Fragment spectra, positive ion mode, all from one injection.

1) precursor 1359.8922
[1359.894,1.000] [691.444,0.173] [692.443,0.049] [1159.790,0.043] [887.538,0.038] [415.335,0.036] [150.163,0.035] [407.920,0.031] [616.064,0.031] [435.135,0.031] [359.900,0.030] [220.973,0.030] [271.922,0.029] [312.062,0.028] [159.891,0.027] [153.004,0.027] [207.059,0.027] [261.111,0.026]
Ion formula probably C74H128NaO20+. A better scan would help confirm this. Retention time: 1262 s.

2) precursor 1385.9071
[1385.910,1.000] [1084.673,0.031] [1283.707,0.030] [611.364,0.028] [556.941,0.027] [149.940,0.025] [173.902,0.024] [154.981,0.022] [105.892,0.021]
Ion formula probably C76H130NaO20+. A better scan would help confirm this. Retention time: 1262 s.

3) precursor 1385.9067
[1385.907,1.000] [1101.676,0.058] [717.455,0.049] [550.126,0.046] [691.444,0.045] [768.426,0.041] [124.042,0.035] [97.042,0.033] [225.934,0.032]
Ion formula probably C76H130NaO20+. A better scan would help confirm this. Retention time: 1264 s.

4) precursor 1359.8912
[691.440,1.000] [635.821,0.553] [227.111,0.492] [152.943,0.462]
Ion formula probably C74H128NaO20+. A better scan would help confirm this. Some main peaks are unassigned, so the spectrum may be mixed. Retention time: 1265 s.

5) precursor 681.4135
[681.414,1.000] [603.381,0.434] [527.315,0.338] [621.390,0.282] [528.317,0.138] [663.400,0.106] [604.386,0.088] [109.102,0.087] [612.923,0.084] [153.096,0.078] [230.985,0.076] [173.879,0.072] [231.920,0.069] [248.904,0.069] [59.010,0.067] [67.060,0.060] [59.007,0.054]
Ion formula C42H58NaO6+; adduct and structure open. This ion alone may not settle the call. Retention time: 1267 s.

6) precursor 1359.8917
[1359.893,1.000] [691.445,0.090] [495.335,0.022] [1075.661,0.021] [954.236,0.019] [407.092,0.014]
Ion formula probably C74H128NaO20+. A better scan would help confirm this. Retention time: 1268 s.

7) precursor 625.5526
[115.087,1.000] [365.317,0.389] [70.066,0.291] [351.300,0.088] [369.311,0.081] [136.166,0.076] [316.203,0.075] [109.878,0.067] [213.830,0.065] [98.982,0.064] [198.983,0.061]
Likely formula C37H72N2O5 ([M+H]+, ion C37H73N2O5+). Class: Carboxylic acids and derivatives. Retention time: 1268 s.
Possible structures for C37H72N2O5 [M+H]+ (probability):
Ornithine-containing lipid, CC(C)CCCCCCCCCCCC(=O)OC(CCCCCCCCCCCC(C)C)CC(=O)NC(CCCN)C(=O)O 19%
CCCCCCCCCCCCCCC(CC(=O)NC(CCCN)C(=O)O)OC(=O)CCCCCCCCCCCC(C)C (in silico) 5%
other 76%
Peak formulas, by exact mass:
70.066: C4H8N+
115.087: C5H11N2O+
365.317: C22H41N2O2+

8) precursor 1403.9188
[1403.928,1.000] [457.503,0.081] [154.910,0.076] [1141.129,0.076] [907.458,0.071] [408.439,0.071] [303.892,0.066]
Ion formula probably C76H132NaO21+. This ion alone may not settle the call. Retention time: 1269 s.

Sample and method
Species: Theonella swinhoei
Acquired on: Q Exactive
Preparation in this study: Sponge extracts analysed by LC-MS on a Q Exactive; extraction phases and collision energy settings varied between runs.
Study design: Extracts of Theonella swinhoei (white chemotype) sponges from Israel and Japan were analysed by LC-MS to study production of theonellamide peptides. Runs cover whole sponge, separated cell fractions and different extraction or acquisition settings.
Study: Theonella swinhoei (white chemotype)
